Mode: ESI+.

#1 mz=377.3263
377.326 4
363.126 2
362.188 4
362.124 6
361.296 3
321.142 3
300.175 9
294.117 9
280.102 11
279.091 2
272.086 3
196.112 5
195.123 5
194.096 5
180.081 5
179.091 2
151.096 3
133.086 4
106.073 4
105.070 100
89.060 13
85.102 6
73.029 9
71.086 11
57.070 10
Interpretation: Ranked ion formulas (unconfirmed): C21H45O5+ (score 0.25, explains 58%). Low-mass fragments fit 105.070 C8H9+, 89.060 C4H9O2+, 85.102 C6H13+, 73.029 C3H5O2+, 71.086 C5H11+, 57.070 C4H9+. Retention 37.0 min.

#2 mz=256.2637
256.263 100 [precursor]
254.248 1
239.180 1
216.126 1
215.082 1
214.253 2 [C14H32N+ (loss of C2H2O)]
201.164 1
197.133 2
173.133 1
159.117 2
157.101 1
145.101 2
123.116 1 [C9H15+]
116.107 2 [C6H14NO+]
109.101 2 [C8H13+]
107.086 1 [C8H11+]
105.070 1
105.034 1
102.091 4 [C5H12NO+]
97.101 1 [C7H13+]
95.086 4 [C7H11+]
89.060 1
88.076 9 [C4H10NO+]
85.101 4 [C6H13+]
83.086 2 [C6H11+]
81.070 2 [C6H9+]
80.948 3
74.060 2 [C3H8NO+]
72.045 1 [C3H6NO+]
71.086 4 [C5H11+]
69.070 3 [C5H9+]
62.061 2 [C2H8NO+]
58.066 11 [C3H8N+]
57.070 7 [C4H9+]
57.034 1 [C3H5O+]
55.055 1 [C4H7+]
Interpretation: Likely formula C16H33NO ([M+H]+, ion C16H34NO+). Estimated probability 0.85. Retention 36.9 min.
Structure candidates for C16H33NO [M+H]+, most likely first: 0.29 Palmitamide, CCCCCCCCCCCCCCCC(N)=O | 0.03 N,N-dimethyltetradecanamide, CCCCCCCCCCCCCC(=O)N(C)C | 0.68 not listed

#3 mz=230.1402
230.140 100 [precursor]
228.268 5
228.232 7
228.178 2
212.237 6
189.114 4 [C10H13N4+ (loss of C2H3N)]
149.082 3 [C7H9N4+ (loss of C5H7N)]
148.994 4
148.087 6 [C8H10N3+ (loss of C4H6N2)]
124.087 10 [C6H10N3+]
107.061 3
95.086 2
85.102 2
82.065 3
71.086 4 [C5H11+]
62.060 12
59.069 2
58.066 72 [C3H8N+]
57.070 6 [C4H9+]
Interpretation: Best ion formula, uncertain: C12H16N5+. Estimated probability 0.64. Retention 36.9 min.
Structure candidates for C12H15N5 [M+H]+, most likely first: 0.13 Cc1cc(C)nc(Nc2nc(C)cc(C)n2)n1 | 0.13 Cc1cc(Nc2cc(C)nc(C)n2)nc(C)n1 | 0.04 Cc1cc(Nc2nc(C)cc(C)n2)nc(C)n1 (in silico) | 0.70 not listed

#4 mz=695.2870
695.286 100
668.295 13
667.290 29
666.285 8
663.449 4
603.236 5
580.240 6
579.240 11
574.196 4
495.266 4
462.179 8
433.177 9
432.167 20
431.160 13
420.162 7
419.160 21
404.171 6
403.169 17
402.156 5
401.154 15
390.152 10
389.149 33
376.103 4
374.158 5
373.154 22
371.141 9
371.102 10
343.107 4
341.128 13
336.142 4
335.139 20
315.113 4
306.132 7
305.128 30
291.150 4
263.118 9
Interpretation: Losses from the precursor: CO to 667.290. Retention 37.0 min.

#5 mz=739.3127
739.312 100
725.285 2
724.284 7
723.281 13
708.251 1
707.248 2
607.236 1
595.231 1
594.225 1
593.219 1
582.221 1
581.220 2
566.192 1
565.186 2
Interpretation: Ranked ion formulas (unconfirmed): C43H47O11+ (score 0.37, explains 74%). Retention 37.0 min.

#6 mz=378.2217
378.221 100 [precursor]
376.320 1
364.195 2
363.310 6
363.193 12
363.133 2
362.190 32 [C27H24N+ (loss of CH4)]
362.126 3
354.147 1
348.172 2
347.169 2
347.101 1
338.341 1
337.236 2
258.129 1
255.233 2
197.119 1
196.112 2 [C14H14N+]
195.122 4
183.100 2
182.096 19 [C13H12N+]
177.112 1
151.096 1
133.086 4
109.101 1
106.073 2
105.070 24 [C8H9+]
97.101 1
95.086 1 [C7H11+]
89.060 9
85.101 3 [C6H13+]
83.086 1
73.029 1
71.086 5 [C5H11+]
69.070 1
57.070 5 [C4H9+]
Interpretation: Best ion formula, uncertain: C28H28N+. Estimated probability 0.80. Retention 36.9 min.
Structure candidates for C28H27N [M+H]+, most likely first: 0.09 4-(1-phenylethyl)-N-[4-(1-phenylethyl)phenyl]aniline, CC(c1ccccc1)c1ccc(Nc2ccc(C(C)c3ccccc3)cc2)cc1 | 0.06 Cc1ccccc1-c1ccc(C)c(-c2cc(-c3c(C)cccc3C)c(C)cn2)c1 | 0.85 not listed

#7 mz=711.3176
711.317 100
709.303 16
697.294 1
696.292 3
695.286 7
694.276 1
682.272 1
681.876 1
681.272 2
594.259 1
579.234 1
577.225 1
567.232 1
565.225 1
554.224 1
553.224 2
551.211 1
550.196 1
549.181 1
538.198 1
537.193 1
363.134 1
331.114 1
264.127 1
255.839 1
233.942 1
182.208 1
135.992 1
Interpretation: Ranked ion formulas (unconfirmed): C30H51N2O17+ (score 0.10, explains 92%). Retention 36.9 min.

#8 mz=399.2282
399.227 100 [precursor]
397.213 27
367.202 5 [C22H27N2O3+ (loss of CH4O)]
328.154 3 [C19H22NO4+ (loss of C4H9N)]
327.201 3
299.161 5
298.282 4
297.278 30
281.165 2 [C18H21N2O+]
239.148 3
238.143 14 [C13H20NO3+]
227.118 3 [C14H15N2O+]
226.144 17 [C12H20NO3+]
200.107 3 [C13H14NO+]
199.073 6
175.095 7
174.091 52 [C11H12NO+]
159.068 3
133.086 3
129.055 3 [C6H9O3+]
123.117 3 [C9H15+]
119.086 3 [C9H11+]
115.039 4 [C5H7O3+]
110.096 9 [C7H12N+]
109.101 4 [C8H13+]
95.086 7 [C7H11+]
89.060 7
85.101 6 [C6H13+]
85.065 3 [C5H9O+]
83.086 5 [C6H11+]
81.070 5 [C6H9+]
73.029 20 [C3H5O2+]
71.086 10 [C5H11+]
69.070 4 [C5H9+]
57.070 13 [C4H9+]
55.055 3 [C4H7+]
Interpretation: Likely Mitragynine, CCC1CN2CCc3c([nH]c4cccc(OC)c34)C2CC1C(=COC)C(=O)OC or a close isomer (C23H30N2O4, [M+H]+). Estimated probability 0.89. Retention 36.9 min.
Structure candidates for C23H30N2O4 [M+H]+, most likely first: 0.12 Mitragynine, CCC1CN2CCc3c([nH]c4cccc(OC)c34)C2CC1C(=COC)C(=O)OC | 0.88 not listed

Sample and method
Organism: Mitragyna speciosa
Acquired on: Q Exactive Plus
This injection: strain: red vein; method: positive mode, Q Exactive Plus; material: leaf
Project: Mitragyna speciosa alkaloid fraction from MeOH crude extract
Keywords: Natural Product
